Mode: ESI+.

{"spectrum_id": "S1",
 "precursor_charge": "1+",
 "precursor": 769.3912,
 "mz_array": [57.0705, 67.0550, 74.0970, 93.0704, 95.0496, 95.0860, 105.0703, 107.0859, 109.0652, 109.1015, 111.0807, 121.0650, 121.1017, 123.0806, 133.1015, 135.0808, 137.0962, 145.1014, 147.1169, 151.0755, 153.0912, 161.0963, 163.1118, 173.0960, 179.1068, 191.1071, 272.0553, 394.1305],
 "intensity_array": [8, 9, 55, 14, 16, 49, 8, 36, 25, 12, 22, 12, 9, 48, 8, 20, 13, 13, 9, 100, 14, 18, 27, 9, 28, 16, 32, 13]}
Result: Tentatively CCCNCc1c2c(O)c3c(O)c(C)c4c(c3c1O)C(=O)C(C)(OC=CC(OC)C(C)C(OC(C)=O)C(C)C(O)C(C)C(O)C(C)C=CC=C(C)C(=O)N2)O4 or a related isomer (C41H56N2O12, [M+H]+). tR 672 s.
Structure candidates for C41H56N2O12 [M+H]+, most likely first: 0.29 CCN(CC)C(=O)COc1cc2c(O)c3c(O)c(C)c4c(c13)C(=O)C(C)(OC=CC(OC)C(C)C(O)C(C)C(O)C(C)C(O)C(C)C=CC=C(C)C(=O)N2)O4; 0.07 CCCNCc1c2c(O)c3c(O)c(C)c4c(c3c1O)C(=O)C(C)(OC=CC(OC)C(C)C(OC(C)=O)C(C)C(O)C(C)C(O)C(C)C=CC=C(C)C(=O)N2)O4; 0.64 none of these
Peak assignments: m/z 57.0705 C4H9+; m/z 67.0550 C5H7+; m/z 74.0970 C4H12N+; m/z 93.0704 C7H9+; m/z 95.0496 C6H7O+; m/z 95.0860 C7H11+; m/z 105.0703 C8H9+; m/z 107.0859 C8H11+; m/z 109.0652 C7H9O+; m/z 109.1015 C8H13+; m/z 111.0807 C7H11O+; m/z 121.0650 C8H9O+; m/z 121.1017 C9H13+; m/z 123.0806 C8H11O+; m/z 133.1015 C10H13+; m/z 135.0808 C9H11O+; m/z 137.0962 C9H13O+; m/z 145.1014 C11H13+; m/z 147.1169 C11H15+; m/z 151.0755 C9H11O2+; m/z 153.0912 C9H13O2+; m/z 161.0963 C11H13O+; m/z 163.1118 C11H15O+; m/z 173.0960 C12H13O+; m/z 179.1068 C11H15O2+; m/z 191.1071 C12H15O2+; m/z 272.0553 C14H10NO5+; m/z 394.1305 C25H18N2O3+•

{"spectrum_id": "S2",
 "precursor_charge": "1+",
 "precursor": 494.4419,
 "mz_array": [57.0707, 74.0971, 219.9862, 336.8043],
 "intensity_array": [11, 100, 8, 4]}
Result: Tentative composition C27H60NO6+. A better scan would help confirm this. tR 672 s.
Peak assignments: m/z 57.0707 C4H9+

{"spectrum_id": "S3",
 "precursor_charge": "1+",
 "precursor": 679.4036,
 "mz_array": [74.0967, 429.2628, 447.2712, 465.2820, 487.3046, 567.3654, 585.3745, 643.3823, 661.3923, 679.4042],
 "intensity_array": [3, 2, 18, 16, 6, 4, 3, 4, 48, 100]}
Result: Tentatively Monensin B, COC(C(C)C(=O)O)C(C)C1OC2(CCC(C)(C3CCC(C)(C4OC(C5OC(O)(CO)C(C)CC5C)CC4C)O3)O2)CC(O)C1C or a related isomer (C35H60O11, [M+Na]+). Likely class: Fatty Acyls. tR 676 s.
Structure candidates for C35H60O11 [M+Na]+, most likely first: 0.43 Monensin B, COC(C(C)C(=O)O)C(C)C1OC2(CCC(C)(C3CCC(C)(C4OC(C5OC(O)(CO)C(C)CC5C)CC4C)O3)O2)CC(O)C1C; 0.57 none of these
Peak assignments: m/z 429.2628 C24H38NaO5+; m/z 447.2712 C24H40NaO6+; m/z 465.2820 C24H42NaO7+; m/z 487.3046 C27H44NaO6+ loss of C8H16O5; m/z 661.3923 C35H58NaO10+ loss of H2O; m/z 679.4042 C35H60NaO11+ precursor

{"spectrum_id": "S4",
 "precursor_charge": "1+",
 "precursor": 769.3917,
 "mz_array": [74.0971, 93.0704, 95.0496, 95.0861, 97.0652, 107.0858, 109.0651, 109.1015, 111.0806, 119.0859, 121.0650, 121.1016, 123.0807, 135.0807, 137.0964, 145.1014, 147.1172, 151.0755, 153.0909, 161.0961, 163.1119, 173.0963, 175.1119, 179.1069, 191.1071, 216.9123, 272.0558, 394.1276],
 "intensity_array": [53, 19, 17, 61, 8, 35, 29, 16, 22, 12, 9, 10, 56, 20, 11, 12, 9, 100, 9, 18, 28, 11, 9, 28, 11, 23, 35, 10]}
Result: Tentatively CCCNCc1c2c(O)c3c(O)c(C)c4c(c3c1O)C(=O)C(C)(OC=CC(OC)C(C)C(OC(C)=O)C(C)C(O)C(C)C(O)C(C)C=CC=C(C)C(=O)N2)O4 or a related isomer (C41H56N2O12, [M+H]+). tR 678 s.
Structure candidates for C41H56N2O12 [M+H]+, most likely first: 0.29 CCN(CC)C(=O)COc1cc2c(O)c3c(O)c(C)c4c(c13)C(=O)C(C)(OC=CC(OC)C(C)C(O)C(C)C(O)C(C)C(O)C(C)C=CC=C(C)C(=O)N2)O4; 0.07 CCCNCc1c2c(O)c3c(O)c(C)c4c(c3c1O)C(=O)C(C)(OC=CC(OC)C(C)C(OC(C)=O)C(C)C(O)C(C)C(O)C(C)C=CC=C(C)C(=O)N2)O4; 0.64 none of these
Peak assignments: m/z 74.0971 C4H12N+; m/z 93.0704 C7H9+; m/z 95.0496 C6H7O+; m/z 95.0861 C7H11+; m/z 97.0652 C6H9O+; m/z 107.0858 C8H11+; m/z 109.0651 C7H9O+; m/z 109.1015 C8H13+; m/z 111.0806 C7H11O+; m/z 119.0859 C9H11+; m/z 121.0650 C8H9O+; m/z 121.1016 C9H13+; m/z 123.0807 C8H11O+; m/z 135.0807 C9H11O+; m/z 137.0964 C9H13O+; m/z 145.1014 C11H13+; m/z 147.1172 C11H15+; m/z 151.0755 C9H11O2+; m/z 153.0909 C9H13O2+; m/z 161.0961 C11H13O+; m/z 163.1119 C11H15O+; m/z 173.0963 C12H13O+; m/z 175.1119 C12H15O+; m/z 179.1069 C11H15O2+; m/z 191.1071 C12H15O2+; m/z 272.0558 C14H10NO5+; m/z 394.1276 C19H22O9+•

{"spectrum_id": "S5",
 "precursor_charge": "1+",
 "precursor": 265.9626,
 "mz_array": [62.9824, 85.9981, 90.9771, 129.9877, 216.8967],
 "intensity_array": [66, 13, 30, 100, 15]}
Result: Reads as inorganic or metal-containing ion. tR 678 s.

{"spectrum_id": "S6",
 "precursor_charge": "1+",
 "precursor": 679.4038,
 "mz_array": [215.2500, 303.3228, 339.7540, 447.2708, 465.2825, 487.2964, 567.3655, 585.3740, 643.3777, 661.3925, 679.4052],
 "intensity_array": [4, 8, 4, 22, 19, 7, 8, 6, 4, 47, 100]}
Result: Tentatively Monensin B, COC(C(C)C(=O)O)C(C)C1OC2(CCC(C)(C3CCC(C)(C4OC(C5OC(O)(CO)C(C)CC5C)CC4C)O3)O2)CC(O)C1C or a related isomer (C35H60O11, [M+Na]+). Likely class: Fatty Acyls. tR 682 s.
Structure candidates for C35H60O11 [M+Na]+, most likely first: 0.43 Monensin B, COC(C(C)C(=O)O)C(C)C1OC2(CCC(C)(C3CCC(C)(C4OC(C5OC(O)(CO)C(C)CC5C)CC4C)O3)O2)CC(O)C1C; 0.57 none of these
Peak assignments: m/z 465.2825 C24H42NaO7+; m/z 661.3925 C35H58NaO10+ loss of H2O; m/z 679.4052 C35H60NaO11+ precursor

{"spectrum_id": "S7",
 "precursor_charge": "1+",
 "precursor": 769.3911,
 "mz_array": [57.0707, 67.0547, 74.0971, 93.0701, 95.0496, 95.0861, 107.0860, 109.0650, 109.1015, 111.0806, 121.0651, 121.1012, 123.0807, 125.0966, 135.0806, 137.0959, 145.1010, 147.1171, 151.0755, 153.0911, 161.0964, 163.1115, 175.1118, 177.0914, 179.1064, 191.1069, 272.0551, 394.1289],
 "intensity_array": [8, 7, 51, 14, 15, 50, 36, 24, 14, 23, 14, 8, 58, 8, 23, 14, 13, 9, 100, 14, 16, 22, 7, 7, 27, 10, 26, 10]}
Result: Tentatively CCCNCc1c2c(O)c3c(O)c(C)c4c(c3c1O)C(=O)C(C)(OC=CC(OC)C(C)C(OC(C)=O)C(C)C(O)C(C)C(O)C(C)C=CC=C(C)C(=O)N2)O4 or a related isomer (C41H56N2O12, [M+H]+). tR 684 s.
Structure candidates for C41H56N2O12 [M+H]+, most likely first: 0.29 CCN(CC)C(=O)COc1cc2c(O)c3c(O)c(C)c4c(c13)C(=O)C(C)(OC=CC(OC)C(C)C(O)C(C)C(O)C(C)C(O)C(C)C=CC=C(C)C(=O)N2)O4; 0.07 CCCNCc1c2c(O)c3c(O)c(C)c4c(c3c1O)C(=O)C(C)(OC=CC(OC)C(C)C(OC(C)=O)C(C)C(O)C(C)C(O)C(C)C=CC=C(C)C(=O)N2)O4; 0.64 none of these
Peak assignments: m/z 57.0707 C4H9+; m/z 67.0547 C5H7+; m/z 74.0971 C4H12N+; m/z 93.0701 C7H9+; m/z 95.0496 C6H7O+; m/z 95.0861 C7H11+; m/z 107.0860 C8H11+; m/z 109.0650 C7H9O+; m/z 109.1015 C8H13+; m/z 111.0806 C7H11O+; m/z 121.0651 C8H9O+; m/z 121.1012 C9H13+; m/z 123.0807 C8H11O+; m/z 125.0966 C8H13O+; m/z 135.0806 C9H11O+; m/z 137.0959 C9H13O+; m/z 145.1010 C11H13+; m/z 147.1171 C11H15+; m/z 151.0755 C9H11O2+; m/z 153.0911 C9H13O2+; m/z 161.0964 C11H13O+; m/z 163.1115 C11H15O+; m/z 175.1118 C12H15O+; m/z 177.0914 C11H13O2+; m/z 179.1064 C11H15O2+; m/z 191.1069 C12H15O2+; m/z 272.0551 C14H10NO5+; m/z 394.1289 C22H20NO6+

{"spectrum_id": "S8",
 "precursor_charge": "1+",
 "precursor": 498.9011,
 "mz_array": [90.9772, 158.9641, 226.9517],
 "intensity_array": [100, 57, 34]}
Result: Reads as salt cluster ion (C7H3O10F6Na6+). tR 691 s.

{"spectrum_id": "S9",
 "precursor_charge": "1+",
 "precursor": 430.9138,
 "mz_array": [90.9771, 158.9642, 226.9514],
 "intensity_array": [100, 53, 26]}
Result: Reads as salt cluster ion (C6H6O12Na7+). tR 692 s.

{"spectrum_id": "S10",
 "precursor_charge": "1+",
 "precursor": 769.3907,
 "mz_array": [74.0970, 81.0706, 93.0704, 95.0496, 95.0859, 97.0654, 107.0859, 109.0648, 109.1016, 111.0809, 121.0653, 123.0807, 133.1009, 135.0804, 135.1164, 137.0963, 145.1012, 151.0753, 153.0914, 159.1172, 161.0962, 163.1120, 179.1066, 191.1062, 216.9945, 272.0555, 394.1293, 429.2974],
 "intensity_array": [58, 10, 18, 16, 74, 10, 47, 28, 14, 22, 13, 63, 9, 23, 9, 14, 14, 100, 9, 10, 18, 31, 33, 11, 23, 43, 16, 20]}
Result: Tentatively CCCNCc1c2c(O)c3c(O)c(C)c4c(c3c1O)C(=O)C(C)(OC=CC(OC)C(C)C(OC(C)=O)C(C)C(O)C(C)C(O)C(C)C=CC=C(C)C(=O)N2)O4 or a related isomer (C41H56N2O12, [M+H]+). tR 692 s.
Structure candidates for C41H56N2O12 [M+H]+, most likely first: 0.29 CCN(CC)C(=O)COc1cc2c(O)c3c(O)c(C)c4c(c13)C(=O)C(C)(OC=CC(OC)C(C)C(O)C(C)C(O)C(C)C(O)C(C)C=CC=C(C)C(=O)N2)O4; 0.07 CCCNCc1c2c(O)c3c(O)c(C)c4c(c3c1O)C(=O)C(C)(OC=CC(OC)C(C)C(OC(C)=O)C(C)C(O)C(C)C(O)C(C)C=CC=C(C)C(=O)N2)O4; 0.64 none of these
Peak assignments: m/z 74.0970 C4H12N+; m/z 81.0706 C6H9+; m/z 93.0704 C7H9+; m/z 95.0496 C6H7O+; m/z 95.0859 C7H11+; m/z 97.0654 C6H9O+; m/z 107.0859 C8H11+; m/z 109.0648 C7H9O+; m/z 109.1016 C8H13+; m/z 111.0809 C7H11O+; m/z 121.0653 C8H9O+; m/z 123.0807 C8H11O+; m/z 133.1009 C10H13+; m/z 135.0804 C9H11O+; m/z 135.1164 C10H15+; m/z 137.0963 C9H13O+; m/z 145.1012 C11H13+; m/z 151.0753 C9H11O2+; m/z 153.0914 C9H13O2+; m/z 159.1172 C12H15+; m/z 161.0962 C11H13O+; m/z 163.1120 C11H15O+; m/z 179.1066 C11H15O2+; m/z 191.1062 C12H15O2+; m/z 216.9945 C2H5N2O10+; m/z 272.0555 C14H10NO5+; m/z 394.1293 C22H20NO6+; m/z 429.2974 C22H41N2O6+

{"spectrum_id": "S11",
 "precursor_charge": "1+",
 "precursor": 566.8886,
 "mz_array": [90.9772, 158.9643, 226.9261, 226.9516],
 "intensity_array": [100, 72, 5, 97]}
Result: Reads as inorganic or metal-containing ion. tR 692 s.

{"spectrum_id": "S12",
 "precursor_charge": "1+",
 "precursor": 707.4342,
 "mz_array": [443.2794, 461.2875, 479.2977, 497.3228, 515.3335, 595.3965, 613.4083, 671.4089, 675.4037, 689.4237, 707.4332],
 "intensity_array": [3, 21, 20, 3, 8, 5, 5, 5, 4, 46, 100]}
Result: Tentatively CCC1(C2CCC(CC)(C3OC(C4OC(O)(CO)C(C)CC4C)CC3C)O2)CCC2(CC(O)C(C)C(C(C)C(OC)C(C)C(=O)O)O2)O1 or a related isomer (C37H64O11, [M+Na]+). Likely class: Fatty Acyls. tR 695 s.
Structure candidates for C37H64O11 [M+Na]+, most likely first: 0.17 CCC1(C2CCC(CC)(C3OC(C4OC(O)(CO)C(C)CC4C)CC3C)O2)CCC2(CC(O)C(C)C(C(C)C(OC)C(C)C(=O)O)O2)O1; 0.06 Kijimicin, CCC(O)C1(C)CC(C)C(O)(C2CC(C)C(C3(C)CCC(C4CCC5(O4)OC(C(C)C(OC)C(C)C(=O)O)C(C)C(OC)C5C)O3)O2)O1; 0.06 CCC1(C2OC(C3OC(O)(CO)C(C)CC3C)CC2C)CCC(C2(C)CCC3(CC(O)C(C)C(C(C)C(CCCC(=O)O)OC)O3)O2)O1; 0.05 CCC(C(=O)O)C(OC)C(C)C1OC2(CCC(C)(C3CCC(CC)(C4OC(C5OC(O)(CO)C(C)CC5C)CC4C)O3)O2)CC(O)C1C; 0.66 none of these
Peak assignments: m/z 461.2875 C25H42NaO6+; m/z 479.2977 C25H44NaO7+; m/z 515.3335 C29H48NaO6+ loss of C8H16O5; m/z 613.4083 C35H58NaO7+ loss of C2H6O4; m/z 689.4237 C37H62NaO10+ loss of H2O; m/z 707.4332 C37H64NaO11+ precursor

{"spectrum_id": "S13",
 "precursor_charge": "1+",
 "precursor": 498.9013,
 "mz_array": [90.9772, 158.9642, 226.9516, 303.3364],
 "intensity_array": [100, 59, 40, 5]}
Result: Reads as salt cluster ion (C7H3O10F6Na6+). tR 696 s.

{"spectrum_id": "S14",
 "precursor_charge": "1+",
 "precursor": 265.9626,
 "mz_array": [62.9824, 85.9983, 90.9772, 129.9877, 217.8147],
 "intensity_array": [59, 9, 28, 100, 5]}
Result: Reads as inorganic or metal-containing ion. tR 697 s.

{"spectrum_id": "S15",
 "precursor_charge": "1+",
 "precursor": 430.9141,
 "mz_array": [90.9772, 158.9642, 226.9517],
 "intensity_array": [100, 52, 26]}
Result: Reads as salt cluster ion (C6H6O12Na7+). tR 698 s.

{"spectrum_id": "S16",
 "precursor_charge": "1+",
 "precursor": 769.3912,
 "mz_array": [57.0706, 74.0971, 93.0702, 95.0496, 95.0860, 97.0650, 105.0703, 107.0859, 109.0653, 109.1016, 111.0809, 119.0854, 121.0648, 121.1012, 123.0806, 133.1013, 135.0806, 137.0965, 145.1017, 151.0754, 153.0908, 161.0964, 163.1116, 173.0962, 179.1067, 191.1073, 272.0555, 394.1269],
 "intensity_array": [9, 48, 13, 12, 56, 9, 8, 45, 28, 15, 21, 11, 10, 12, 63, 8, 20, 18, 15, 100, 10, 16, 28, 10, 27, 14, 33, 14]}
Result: Tentatively CCCNCc1c2c(O)c3c(O)c(C)c4c(c3c1O)C(=O)C(C)(OC=CC(OC)C(C)C(OC(C)=O)C(C)C(O)C(C)C(O)C(C)C=CC=C(C)C(=O)N2)O4 or a related isomer (C41H56N2O12, [M+H]+). tR 698 s.
Structure candidates for C41H56N2O12 [M+H]+, most likely first: 0.29 CCN(CC)C(=O)COc1cc2c(O)c3c(O)c(C)c4c(c13)C(=O)C(C)(OC=CC(OC)C(C)C(O)C(C)C(O)C(C)C(O)C(C)C=CC=C(C)C(=O)N2)O4; 0.07 CCCNCc1c2c(O)c3c(O)c(C)c4c(c3c1O)C(=O)C(C)(OC=CC(OC)C(C)C(OC(C)=O)C(C)C(O)C(C)C(O)C(C)C=CC=C(C)C(=O)N2)O4; 0.64 none of these
Peak assignments: m/z 57.0706 C4H9+; m/z 74.0971 C4H12N+; m/z 93.0702 C7H9+; m/z 95.0496 C6H7O+; m/z 95.0860 C7H11+; m/z 97.0650 C6H9O+; m/z 105.0703 C8H9+; m/z 107.0859 C8H11+; m/z 109.0653 C7H9O+; m/z 109.1016 C8H13+; m/z 111.0809 C7H11O+; m/z 119.0854 C9H11+; m/z 121.0648 C8H9O+; m/z 121.1012 C9H13+; m/z 123.0806 C8H11O+; m/z 133.1013 C10H13+; m/z 135.0806 C9H11O+; m/z 137.0965 C9H13O+; m/z 145.1017 C11H13+; m/z 151.0754 C9H11O2+; m/z 153.0908 C9H13O2+; m/z 161.0964 C11H13O+; m/z 163.1116 C11H15O+; m/z 173.0962 C12H13O+; m/z 179.1067 C11H15O2+; m/z 191.1073 C12H15O2+; m/z 272.0555 C14H10NO5+; m/z 394.1269 C19H22O9+•

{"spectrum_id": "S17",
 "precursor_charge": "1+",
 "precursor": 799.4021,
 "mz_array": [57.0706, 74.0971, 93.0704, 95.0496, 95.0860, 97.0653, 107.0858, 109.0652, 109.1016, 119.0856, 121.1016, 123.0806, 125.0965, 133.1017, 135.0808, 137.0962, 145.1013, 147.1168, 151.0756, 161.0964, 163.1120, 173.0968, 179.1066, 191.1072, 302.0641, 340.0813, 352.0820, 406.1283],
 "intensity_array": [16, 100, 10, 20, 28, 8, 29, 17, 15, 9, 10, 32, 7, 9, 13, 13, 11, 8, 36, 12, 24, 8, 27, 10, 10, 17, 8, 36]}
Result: Tentative composition C42H59N2O13+. tR 701 s.
Peak assignments: m/z 57.0706 C4H9+; m/z 74.0971 C4H12N+; m/z 93.0704 C7H9+; m/z 95.0496 C6H7O+; m/z 95.0860 C7H11+; m/z 97.0653 C6H9O+; m/z 107.0858 C8H11+; m/z 109.0652 C7H9O+; m/z 109.1016 C8H13+; m/z 119.0856 C9H11+; m/z 121.1016 C9H13+; m/z 123.0806 C8H11O+; m/z 125.0965 C8H13O+; m/z 133.1017 C10H13+; m/z 135.0808 C9H11O+; m/z 137.0962 C9H13O+; m/z 145.1013 C11H13+; m/z 147.1168 C11H15+; m/z 151.0756 C9H11O2+; m/z 161.0964 C11H13O+; m/z 163.1120 C11H15O+; m/z 173.0968 C12H13O+; m/z 179.1066 C11H15O2+; m/z 191.1072 C12H15O2+; m/z 340.0813 C18H14NO6+; m/z 352.0820 C19H14NO6+; m/z 406.1283 C23H20NO6+

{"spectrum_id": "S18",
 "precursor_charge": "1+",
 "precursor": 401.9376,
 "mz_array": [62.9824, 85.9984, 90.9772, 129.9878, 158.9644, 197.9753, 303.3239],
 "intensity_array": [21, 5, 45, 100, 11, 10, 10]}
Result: Reads as inorganic or metal-containing ion. tR 701 s.

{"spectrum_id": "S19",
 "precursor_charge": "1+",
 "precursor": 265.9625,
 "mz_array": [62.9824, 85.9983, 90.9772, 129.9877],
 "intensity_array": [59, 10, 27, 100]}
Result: Reads as inorganic or metal-containing ion. tR 702 s.

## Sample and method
Instrument: Q Exactive HF
Preparation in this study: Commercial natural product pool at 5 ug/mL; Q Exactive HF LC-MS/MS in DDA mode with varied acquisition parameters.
This injection: material: commercial natural products pool; dose: 5 ug/mL; method: DDA, isotope exclusion on
Project: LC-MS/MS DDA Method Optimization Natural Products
